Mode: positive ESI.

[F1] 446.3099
55.0545 39 (C4H7+)
57.0337 28
60.0809 161 (C3H10N+)
67.0542 69 (C5H7+)
69.0697 38 (C5H9+)
79.0540 70 (C6H7+)
81.0698 83 (C6H9+)
83.0853 46 (C6H11+)
85.0283 826 (C4H5O2+)
91.0650 19
93.0698 76 (C7H9+)
95.0854 63 (C7H11+)
97.0648 22
105.0697 31
107.0854 53 (C8H11+)
109.1009 22
111.0802 22
119.0854 38 (C9H11+)
121.1010 115 (C9H13+)
123.0802 20
131.0857 29
133.1010 55 (C10H13+)
135.1164 46 (C10H15+)
137.0959 35 (C9H13O+)
144.1018 51 (C7H14NO2+)
147.1167 42 (C11H15+)
149.0963 21
151.1117 27
203.1794 19
213.1638 39 (C16H21+)
231.1739 20
249.1844 91
271.0599 17
333.2054 18
351.2162 47 (C20H31O5+ (C3H13NO2 lost))
446.3104 999 (C23H44NO7+ precursor)
ID: A weak lead: CAR 16:1;O3, C23H43NO7, [M+H]+. Retention time: 290 s.

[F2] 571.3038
55.0543 17
56.0497 40 (C3H6N+)
57.0337 25 (C3H5O+)
58.0654 19
60.0809 171 (C3H10N+)
67.0543 62 (C5H7+)
76.0214 37 (C2H6NS+)
79.0541 83 (C6H7+)
81.0697 61 (C6H9+)
84.0443 165 (C4H6NO+)
84.0806 44 (C5H10N+)
85.0283 521 (C4H5O2+)
88.0391 46 (C3H6NO2+)
91.0652 20
93.0698 99 (C7H9+)
95.0490 26 (C6H7O+)
95.0854 48 (C7H11+)
105.0697 101 (C8H9+)
107.0852 32 (C8H11+)
117.0698 48 (C9H9+)
118.0320 21 (C4H8NOS+)
119.0853 56 (C9H11+)
122.0270 107 (C3H8NO2S+)
130.0497 284 (C5H8NO3+)
130.0861 22 (C6H12NO2+)
131.0855 61 (C10H11+)
133.1011 41 (C10H13+)
143.0854 24 (C11H11+)
144.1018 78 (C7H14NO2+)
145.1010 61 (C11H13+)
148.0428 21 (C5H10NO2S+)
159.1168 23 (C12H15+)
162.0216 41 (C5H8NO3S+)
164.0374 31 (C5H10NO3S+)
187.1479 27 (C14H19+)
571.3031 999 (C28H47N2O8S+ precursor)
ID: Best ion formula, uncertain: C28H47N2O8S+. This ion alone may not settle the call. Retention time: 290 s.

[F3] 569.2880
56.0496 21 (C3H6N+)
60.0809 147 (C3H10N+)
67.0543 36 (C5H7+)
70.0651 26 (C4H8N+)
76.0215 104 (C2H6NS+)
79.0541 64 (C6H7+)
81.0698 43 (C6H9+)
84.0443 100 (C4H6NO+)
84.0807 31 (C5H10N+)
85.0283 490 (C4H5O2+)
86.0963 22 (C5H12N+)
88.0390 35 (C3H6NO2+)
91.0654 26
93.0698 59 (C7H9+)
95.0490 26 (C6H7O+)
105.0697 76 (C8H9+)
107.0853 25 (C8H11+)
117.0698 69 (C9H9+)
118.0317 33 (C4H8NOS+)
119.0853 57 (C9H11+)
122.0269 161 (C3H8NO2S+)
129.0701 32 (C10H9+)
130.0497 153 (C5H8NO3+)
131.0856 59 (C10H11+)
133.1011 23 (C10H13+)
141.0695 27 (C11H9+)
143.0852 53 (C11H11+)
144.1019 76 (C7H14NO2+)
145.1010 118 (C11H13+)
157.1007 26 (C12H13+)
159.1165 29 (C12H15+)
164.0367 31
169.1009 67 (C13H13+)
185.1326 39 (C14H17+)
187.1112 43 (C13H15O+)
569.2878 999 (C26H46N2NaO8S+ precursor)
ID: Best ion formula, uncertain: C26H46N2NaO8S+. This ion alone may not settle the call. Retention time: 290 s.

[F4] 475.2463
57.0337 29
58.0653 20
59.0731 20
60.0809 129 (C3H10N+)
67.0542 62 (C5H7+)
69.0698 33
76.0216 25
79.0543 17
81.0333 24
81.0698 94 (C6H9+)
83.0490 14
84.0443 13
84.0807 66 (C5H10N+)
85.0283 999 (C4H5O2+)
93.0698 15
95.0490 32
105.0698 14
107.0854 18
109.1012 39
110.0711 12
118.0320 14
122.0269 114 (C3H8NO2S+)
123.1166 44 (C9H15+)
130.0499 13
130.0861 62 (C6H12NO2+)
133.1010 15
144.1018 74 (C7H14NO2+)
148.0965 15
151.1115 52 (C10H15O+)
164.0374 55 (C5H10NO3S+)
169.1222 49 (C10H17O2+)
253.1429 140 (C14H21O4+)
256.1538 21
298.2007 27
299.1380 24
475.2461 778 (C22H39N2O7S+ precursor)
ID: Best ion formula, uncertain: C22H39N2O7S+. Retention time: 291 s.

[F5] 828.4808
56.0496 51 (C3H6N+)
70.0651 312 (C4H8N+)
72.0808 81 (C4H10N+)
84.0442 57 (C4H6NO+)
84.0807 116 (C5H10N+)
86.0963 999 (C5H12N+)
110.0711 105 (C5H8N3+)
112.1118 101 (C7H14N+)
115.0864 55 (C5H11N2O+)
120.0808 80 (C8H10N+)
129.1024 62 (C6H13N2O+)
141.0651 79 (C6H9N2O2+)
143.0811 39
143.1178 146 (C7H15N2O+)
157.1333 51 (C8H17N2O+)
159.0764 77 (C6H11N2O3+)
171.1127 89 (C8H15N2O2+)
185.1280 58 (C9H17N2O2+)
187.0710 171 (C7H11N2O4+)
225.1958 48 (C13H25N2O+)
242.1498 72 (C11H20N3O3+)
244.0920 121 (C9H14N3O5+)
286.1388 60 (C12H20N3O5+)
311.1701 43
312.1541 43
329.1815 51
355.2324 54
357.1760 81
428.2123 130
470.2603 43
513.3024 67
523.2856 46
541.2964 215
626.3857 47
654.3804 103 (C30H52N7O9+)
828.4803 49 (C37H66N9O12+ precursor)
ID: C37H66N9O12+; most likely C37H65N9O12 as [M+H]+. No structure assigned. Retention time: 291 s.

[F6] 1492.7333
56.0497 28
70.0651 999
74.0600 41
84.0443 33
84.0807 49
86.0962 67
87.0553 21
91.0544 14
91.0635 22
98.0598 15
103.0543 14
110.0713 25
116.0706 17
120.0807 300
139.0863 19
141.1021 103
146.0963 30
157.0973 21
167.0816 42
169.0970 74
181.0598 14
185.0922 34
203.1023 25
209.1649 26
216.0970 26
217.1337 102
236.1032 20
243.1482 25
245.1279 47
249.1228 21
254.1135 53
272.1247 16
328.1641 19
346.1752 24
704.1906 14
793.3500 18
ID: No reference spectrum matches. No formula scored well. Small ions: 169.0970 C8H13N2O2+, 141.1021 C7H13N2O+, 120.0807 C8H10N+, 86.0962 C5H12N+, 70.0651 C4H8N+. Retention time: 292 s.

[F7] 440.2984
55.0544 200 (C4H7+)
57.0337 377 (C3H5O+)
61.0285 125 (C2H5O2+)
67.0542 71 (C5H7+)
69.0335 529 (C4H5O+)
69.0698 933 (C5H9+)
73.0283 590 (C3H5O2+)
81.0698 99 (C6H9+)
85.0283 999 (C4H5O2+)
87.0439 222 (C4H7O2+)
93.0698 97 (C7H9+)
95.0854 75 (C7H11+)
97.0283 602 (C5H5O2+)
105.0695 105 (C8H9+)
107.0856 73 (C8H11+)
109.0284 72 (C6H5O2+)
111.1167 509 (C8H15+)
115.0388 599 (C5H7O3+)
117.0332 99 (C8H5O+)
121.1011 58 (C9H13+)
127.0389 208 (C6H7O3+)
131.0853 66 (C10H11+)
133.0493 351 (C5H9O4+)
145.0282 229 (C9H5O2+)
145.0494 342 (C6H9O4+)
147.1166 61 (C11H15+)
150.0758 86 (C5H12NO4+)
157.1006 75 (C12H13+)
163.0601 239 (C6H11O5+)
177.0545 416 (C10H9O3+)
241.0702 78 (C11H13O6+)
265.1537 113
351.2313 315 (C24H31O2+ (H11NO4 lost))
369.2412 464 (C24H33O3+ (H9NO3 lost))
387.2516 241 (C24H35O4+ (2 H2O + NH3 lost))
405.2623 61 (C24H37O5+ (H2O + NH3 lost))
ID: C24H42NO6+; most likely C24H38O6 as [M+NH4]+. No structure assigned. Class: Steroids and steroid derivatives. A better scan would help confirm this. Retention time: 292 s.

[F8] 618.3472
67.0543 155 (C5H7+)
70.0651 288
79.0540 159 (C6H7+)
81.0699 307 (C6H9+)
85.0283 362 (C4H5O2+)
85.0647 162 (C5H9O+)
86.0963 206
93.0697 244 (C7H9+)
95.0854 398 (C7H11+)
97.0283 380 (C5H5O2+)
105.0697 260 (C8H9+)
107.0855 279 (C8H11+)
109.1013 166 (C8H13+)
113.0230 176 (C5H5O3+)
119.0851 260 (C9H11+)
131.0853 196 (C10H11+)
133.1011 213 (C10H13+)
141.0183 363 (C6H5O4+)
145.1013 206 (C11H13+)
147.1163 252 (C11H15+)
157.1012 291 (C12H13+)
159.1169 287 (C12H15+)
163.1113 158 (C11H15O+)
173.1324 154 (C13H17+)
175.1112 236 (C12H15O+)
177.0543 149 (C10H9O3+)
211.1481 154 (C16H19+)
335.2361 554 (C24H31O+)
353.2467 999
371.2573 597
389.2669 365 (C24H37O4+)
407.2781 204 (C24H39O5+)
511.2683 406
529.2797 834 (C30H41O8+ (H11NO4 lost))
547.2885 976 (C30H43O9+ (H9NO3 lost))
565.2994 870 (C30H45O10+ (2 H2O + NH3 lost))
ID: Composition C30H52NO12+; not identified further. Class: Steroids and steroid derivatives. Retention time: 293 s.

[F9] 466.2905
55.0544 59 (C4H7+)
57.0338 14
67.0542 53 (C5H7+)
69.0336 20
69.0700 25 (C5H9+)
71.0855 38 (C5H11+)
79.0542 53 (C6H7+)
81.0335 36 (C5H5O+)
81.0699 49 (C6H9+)
83.0490 51 (C5H7O+)
83.0602 60 (C4H7N2+)
83.0856 22 (C6H11+)
85.0283 13
91.0651 26
93.0447 31 (C5H5N2+)
93.0699 48 (C7H9+)
95.0493 21 (C6H7O+)
95.0602 60 (C5H7N2+)
95.0854 35 (C7H11+)
97.1013 25 (C7H13+)
99.0805 19
105.0700 17
107.0856 20
109.1014 23 (C8H13+)
110.0712 510 (C5H8N3+)
111.0552 13
112.0871 27 (C5H10N3+)
113.0711 12
119.0858 23 (C9H11+)
121.1012 13
125.0961 11
139.1118 35 (C9H15O+)
156.0766 115 (C6H10N3O2+)
402.2757 13
420.2849 178 (C23H38N3O4+ (CH2O2 lost))
466.2907 999 (C24H40N3O6+ precursor)
ID: Best ion formula, uncertain: C24H40N3O6+. Retention time: 294 s.

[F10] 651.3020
70.0651 154 (C4H8N+)
86.0964 132 (C5H12N+)
120.0811 69 (C8H10N+)
124.0756 171 (C7H10NO+)
136.0755 127 (C8H10NO+)
164.0704 293 (C9H10NO2+)
166.0859 344 (C9H12NO2+)
174.0545 78 (C10H8NO2+)
229.1536 77 (C11H21N2O3+)
237.1012 83 (C15H13N2O+)
251.1175 127 (C16H15N2O+)
263.1180 225 (C17H15N2O+)
265.0949 73
265.1334 316 (C17H17N2O+)
279.1123 469 (C17H15N2O2+)
291.1125 112 (C18H15N2O2+)
293.1290 88 (C18H17N2O2+)
295.1079 106 (C17H15N2O3+)
297.1225 246 (C17H17N2O3+)
309.1223 589 (C18H17N2O3+)
310.1300 187 (C18H18N2O3+•)
311.1392 317 (C18H19N2O3+)
337.1174 999 (C19H17N2O4+)
338.1258 274 (C19H18N2O4+•)
339.1326 142 (C19H19N2O4+)
369.1429 348 (C20H21N2O5+)
371.1595 110 (C20H23N2O5+)
401.1322 78
436.2216 463 (C25H30N3O4+)
462.2016 472 (C26H28N3O5+)
480.2108 163 (C26H30N3O6+)
494.2301 657
583.2535 95 (C33H35N4O6+ (CH8O3 lost))
601.2667 97 (C33H37N4O7+ (CH6O2 lost))
619.2747 346 (C33H39N4O8+ (CH4O lost))
651.2925 92
ID: C34H43N4O9+; most likely C34H42N4O9 as [M+H]+. No structure assigned. Retention time: 295 s.

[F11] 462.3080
55.0544 40 (C4H7+)
56.0497 24
67.0542 78 (C5H7+)
69.0699 50 (C5H9+)
71.0854 21
79.0542 45 (C6H7+)
81.0697 101 (C6H9+)
84.0443 999 (C4H6NO+)
85.0283 49 (C4H5O2+)
86.0960 20
93.0698 49 (C7H9+)
95.0854 106 (C7H11+)
97.0449 20
102.0548 339 (C4H8NO2+)
105.0695 29
107.0853 49 (C8H11+)
109.1012 66 (C8H13+)
119.0852 39
121.1012 39
123.0440 63 (C7H7O2+)
124.0479 31
126.0217 32
130.0498 944 (C5H8NO3+)
133.1010 40
135.1168 39
145.1010 25
148.0603 620 (C5H10NO4+)
228.0489 40
243.2094 26
261.2219 34
279.2315 263 (C18H31O2+)
297.2422 107 (C18H33O3+)
315.2530 24
317.2370 23
355.9382 24
462.3071 49 (C23H44NO8+ precursor)
ID: Best ion formula, uncertain: C23H44NO8+. Retention time: 297 s.

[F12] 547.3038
55.0544 38 (C4H7+)
58.0653 35 (C3H8N+)
60.0809 151 (C3H10N+)
67.0542 74 (C5H7+)
69.0698 31
71.0492 88 (C4H7O+)
79.0542 84 (C6H7+)
81.0698 89 (C6H9+)
84.0444 66 (C4H6NO+)
84.0806 36 (C5H10N+)
85.0283 775 (C4H5O2+)
91.0541 46 (C7H7+)
91.0664 38
93.0697 117 (C7H9+)
95.0854 59 (C7H11+)
99.0439 84 (C5H7O2+)
105.0698 42 (C8H9+)
107.0852 78 (C8H11+)
109.1012 31
121.1010 69 (C9H13+)
122.0270 131 (C3H8NO2S+)
130.0499 102 (C5H8NO3+)
130.0861 31
131.0853 39 (C10H11+)
135.0807 30
144.1020 113 (C7H14NO2+)
145.1007 31 (C11H13+)
149.0964 36 (C10H13O+)
157.1010 31 (C12H13+)
162.0219 41 (C5H8NO3S+)
163.1478 58 (C12H19+)
164.0372 61 (C5H10NO3S+)
205.1589 70 (C14H21O+)
299.0912 57
353.2459 43
547.3036 999 (C26H47N2O8S+ precursor)
ID: C26H47N2O8S+; most likely C26H43NO8S as [M+NH4]+. No structure assigned. A better scan would help confirm this. Retention time: 298 s.

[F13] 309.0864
55.0546 13
57.0338 24
59.0493 116
67.0543 22
69.0698 13
79.0542 21
81.0699 33
91.0543 15
91.0694 17
93.0697 30
95.0489 13
95.0855 21
99.0804 13
107.0853 13
109.0648 13
117.0911 25
119.0854 13
131.0863 13
180.0807 79 (C13H10N+)
192.0682 16
193.0762 18
204.0681 13
205.0759 80 (C14H9N2+)
206.0837 333 (C14H10N2+•)
207.0916 66 (C14H11N2+)
216.0682 14
217.0757 35
221.0707 24
232.0630 29
234.0785 41
235.0862 90 (C15H11N2O+ (C2H2O3 lost))
263.0811 999 (C16H11N2O2+ (CH2O2 lost))
273.1844 20
281.0916 216 (C16H13N2O3+ (CO lost))
291.1963 29
309.0865 829 (C17H13N2O4+ precursor)
ID: Likely Flazin, O=C(O)c1cc2c([nH]c3ccccc32)c(-c2ccc(CO)o2)n1 (C17H12N2O4, [M+H]+). Class: Harmala alkaloids. Retention time: 298 s.
Chance of each structure for C17H12N2O4 [M+H]+: Flazin, O=C(O)c1cc2c([nH]c3ccccc32)c(-c2ccc(CO)o2)n1, p=72%; something else, p=28%

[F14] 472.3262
55.0545 39 (C4H7+)
57.0337 29
60.0809 163 (C3H10N+)
67.0542 86 (C5H7+)
69.0699 29
79.0541 68 (C6H7+)
81.0698 122 (C6H9+)
83.0854 22
84.0806 28
85.0283 743 (C4H5O2+)
91.0676 27
93.0698 71 (C7H9+)
95.0854 79 (C7H11+)
97.0647 21
105.0698 56 (C8H9+)
107.0855 54 (C8H11+)
109.1011 36 (C8H13+)
117.0700 19
119.0857 46 (C9H11+)
121.1011 45 (C9H13+)
129.0700 14
131.0854 30 (C10H11+)
133.1013 46 (C10H13+)
135.0801 14
135.1169 33 (C10H15+)
144.1016 50 (C7H14NO2+)
145.1012 32 (C11H13+)
147.1170 35 (C11H15+)
149.0960 25
159.1166 33 (C12H15+)
163.1116 32 (C11H15O+)
173.1317 17
181.0493 19
275.2006 54
454.3160 30
472.3265 999 (C25H46NO7+ precursor)
ID: C25H46NO7+; most likely C25H45NO7 as [M+H]+. No structure assigned. Class: Fatty Acyls. Retention time: 302 s.

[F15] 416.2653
55.0545 98 (C4H7+)
57.0337 75 (C3H5O+)
57.0701 420 (C4H9+)
60.0810 187 (C3H10N+)
67.0542 137 (C5H7+)
69.0699 59 (C5H9+)
79.0540 97 (C6H7+)
81.0697 158 (C6H9+)
83.0492 48 (C5H7O+)
83.0853 47 (C6H11+)
85.0282 233 (C4H5O2+)
86.0599 54 (C4H8NO+)
86.0963 129 (C5H12N+)
87.0440 49 (C4H7O2+)
88.0392 52 (C3H6NO2+)
91.0542 48 (C7H7+)
93.0699 87 (C7H9+)
95.0853 59 (C7H11+)
97.1010 55 (C7H13+)
99.0263 41
102.0912 179 (C5H12NO+)
104.1067 54 (C5H14NO+)
105.0698 34 (C8H9+)
107.0856 51 (C8H11+)
109.1012 60 (C8H13+)
111.0439 39 (C6H7O2+)
119.0857 45 (C9H11+)
125.0963 32 (C8H13O+)
127.1117 221 (C8H15O+)
144.1018 46 (C7H14NO2+)
147.1163 38 (C11H15+)
169.1220 388 (C10H17O2+)
277.2162 54 (C18H29O2+)
316.1572 58
398.2336 64
416.2622 999 (C21H38NO7+ precursor)
ID: Best ion formula, uncertain: C21H38NO7+. This ion alone may not settle the call. Retention time: 302 s.

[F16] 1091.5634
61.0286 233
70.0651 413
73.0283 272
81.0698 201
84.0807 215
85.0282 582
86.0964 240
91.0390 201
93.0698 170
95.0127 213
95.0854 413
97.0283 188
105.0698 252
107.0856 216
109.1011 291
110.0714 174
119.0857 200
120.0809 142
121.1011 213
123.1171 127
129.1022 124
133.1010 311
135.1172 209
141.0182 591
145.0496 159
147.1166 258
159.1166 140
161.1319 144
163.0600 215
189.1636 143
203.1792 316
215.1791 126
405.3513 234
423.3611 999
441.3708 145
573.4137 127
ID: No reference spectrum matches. No formula scored well. Small ions: 161.1319 C12H17+, 159.1166 C12H15+, 147.1166 C11H15+, 145.0496 C6H9O4+, 141.0182 C6H5O4+, 135.1172 C10H15+, 133.1010 C10H13+, 129.1022 C6H13N2O+, 123.1171 C9H15+, 121.1011 C9H13+, 120.0809 C8H10N+, 119.0857 C9H11+, 110.0714 C5H8N3+, 109.1011 C8H13+, 107.0856 C8H11+, 105.0698 C8H9+, 97.0283 C5H5O2+, 95.0854 C7H11+, 95.0127 C5H3O2+, 93.0698 C7H9+, 91.0390 C3H7O3+, 86.0964 C5H12N+, 85.0282 C4H5O2+, 84.0807 C5H10N+, 81.0698 C6H9+, 73.0283 C3H5O2+, 70.0651 C4H8N+, 61.0286 C2H5O2+. Retention time: 304 s.

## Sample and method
Species: Mus musculus
Instrument: Q Exactive
This injection: extract: 70% methanol; material: cecum
Title: BAAT knockout mouse metabolome
MassIVE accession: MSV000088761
